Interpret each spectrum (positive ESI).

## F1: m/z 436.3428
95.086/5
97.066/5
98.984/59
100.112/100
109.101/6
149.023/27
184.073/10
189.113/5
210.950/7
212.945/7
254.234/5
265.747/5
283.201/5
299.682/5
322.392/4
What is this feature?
Best ion formula, uncertain: C26H46NO4+. This ion alone may not settle the call. (p = 0.67). Elutes at 50.3 min.

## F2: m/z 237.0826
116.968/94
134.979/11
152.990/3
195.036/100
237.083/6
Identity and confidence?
Reads as calcium adduct ion (CaC8H21O3S+). (p = 0.93). Elutes at 51.0 min.

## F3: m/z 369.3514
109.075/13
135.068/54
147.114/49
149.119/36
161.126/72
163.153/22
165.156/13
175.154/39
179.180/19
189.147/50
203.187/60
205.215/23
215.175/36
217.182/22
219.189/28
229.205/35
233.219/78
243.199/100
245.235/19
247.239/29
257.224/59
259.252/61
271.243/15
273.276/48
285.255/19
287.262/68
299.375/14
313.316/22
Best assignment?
Composition C27H45+; not identified further. A better scan would help confirm this. Some main peaks are unassigned, so the spectrum may be mixed. Elutes at 49.6 min.

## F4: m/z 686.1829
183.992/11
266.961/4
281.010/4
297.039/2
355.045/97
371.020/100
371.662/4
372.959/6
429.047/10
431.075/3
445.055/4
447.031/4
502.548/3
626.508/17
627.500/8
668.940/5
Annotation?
Reads as siloxane background ion. A better scan would help confirm this. (p = 0.93). Elutes at 49.3 min.

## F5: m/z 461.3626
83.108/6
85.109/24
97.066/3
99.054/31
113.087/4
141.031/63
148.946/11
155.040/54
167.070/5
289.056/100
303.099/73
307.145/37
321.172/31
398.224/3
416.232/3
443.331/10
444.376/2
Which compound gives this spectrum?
Best ion formula, uncertain: C29H49O4+. A better scan would help confirm this. Some main peaks are unassigned, so the spectrum may be mixed. Elutes at 50.1 min.

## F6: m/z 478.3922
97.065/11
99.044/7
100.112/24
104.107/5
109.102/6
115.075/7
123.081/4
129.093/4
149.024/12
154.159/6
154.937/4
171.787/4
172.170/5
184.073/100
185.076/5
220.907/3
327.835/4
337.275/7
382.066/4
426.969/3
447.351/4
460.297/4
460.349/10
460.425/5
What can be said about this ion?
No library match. Tentative formulas, best first: C26H56NO4S+ (69% of fragment height). Low-mass fragments fit 100.112 C6H14N+, 99.044 C5H7O2+, 97.065 C6H9O+. Elutes at 50.0 min.

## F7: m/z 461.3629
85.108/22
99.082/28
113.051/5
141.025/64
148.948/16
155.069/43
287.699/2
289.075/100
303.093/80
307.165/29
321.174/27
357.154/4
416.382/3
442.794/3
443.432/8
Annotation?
Best ion formula, uncertain: C29H49O4+. A better scan would help confirm this. Some main peaks are unassigned, so the spectrum may be mixed. Elutes at 49.1 min.

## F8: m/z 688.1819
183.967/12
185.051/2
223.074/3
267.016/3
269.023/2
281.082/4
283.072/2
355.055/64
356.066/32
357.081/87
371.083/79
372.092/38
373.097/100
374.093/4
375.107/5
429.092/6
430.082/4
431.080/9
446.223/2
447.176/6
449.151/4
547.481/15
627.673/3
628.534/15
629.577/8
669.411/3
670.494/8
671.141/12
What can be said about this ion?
Reads as siloxane background ion. A better scan would help confirm this. (p = 0.93). Elutes at 49.4 min.

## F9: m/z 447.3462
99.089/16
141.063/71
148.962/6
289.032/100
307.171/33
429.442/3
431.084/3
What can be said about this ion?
Best ion formula, uncertain: C28H47O4+. A better scan would help confirm this. Some main peaks are unassigned, so the spectrum may be mixed. Elutes at 49.8 min.

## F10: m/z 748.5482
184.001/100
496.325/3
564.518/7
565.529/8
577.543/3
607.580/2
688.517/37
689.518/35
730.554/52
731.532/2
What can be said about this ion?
Best ion formula, uncertain: C40H79NO9P+. A better scan would help confirm this. Elutes at 51.0 min.

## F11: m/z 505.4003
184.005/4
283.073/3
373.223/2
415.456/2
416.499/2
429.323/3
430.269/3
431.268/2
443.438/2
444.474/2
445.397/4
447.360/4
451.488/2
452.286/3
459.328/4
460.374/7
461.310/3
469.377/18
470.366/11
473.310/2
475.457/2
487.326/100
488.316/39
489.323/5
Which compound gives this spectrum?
Best ion formula, uncertain: C30H53N2O4+. A better scan would help confirm this. Some main peaks are unassigned, so the spectrum may be mixed. Elutes at 49.9 min.

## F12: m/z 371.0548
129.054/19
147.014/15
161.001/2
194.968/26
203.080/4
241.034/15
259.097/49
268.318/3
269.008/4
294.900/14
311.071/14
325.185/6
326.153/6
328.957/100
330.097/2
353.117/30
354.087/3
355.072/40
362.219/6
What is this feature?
Reads as metal adduct ion. A better scan would help confirm this. (p = 0.75). Elutes at 50.3 min.

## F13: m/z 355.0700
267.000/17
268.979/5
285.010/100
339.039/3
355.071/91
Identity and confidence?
Reads as siloxane background ion. (p = 0.95). Elutes at 49.5 min.

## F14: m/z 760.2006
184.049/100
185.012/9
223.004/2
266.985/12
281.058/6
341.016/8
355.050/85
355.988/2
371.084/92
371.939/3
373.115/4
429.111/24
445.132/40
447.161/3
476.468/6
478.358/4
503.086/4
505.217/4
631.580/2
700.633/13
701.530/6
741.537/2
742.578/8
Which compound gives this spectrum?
Reads as siloxane background ion. A better scan would help confirm this. (p = 0.93). Elutes at 51.3 min.

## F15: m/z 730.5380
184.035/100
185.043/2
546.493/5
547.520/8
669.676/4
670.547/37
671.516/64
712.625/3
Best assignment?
Best ion formula, uncertain: C40H77NO8P+. A better scan would help confirm this. Elutes at 50.5 min.

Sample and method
Organism: Mus musculus
Acquired on: LTQ Orbitrap Velos Pro
Study design: Lipidomics of mouse lung after infection with wild-type or mutant H7N9 influenza virus, compared with mock inoculation. Lungs were collected at 1, 2, 4 and 7 days after infection with about 5 biological replicates per group.
Time: 2 days
Method: lipidomics LC-MS/MS positive mode, LTQ Orbitrap Velos Pro
Material: lung
Project: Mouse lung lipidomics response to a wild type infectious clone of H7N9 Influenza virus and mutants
Tags: omics, lipidomics, H7N9
Accession: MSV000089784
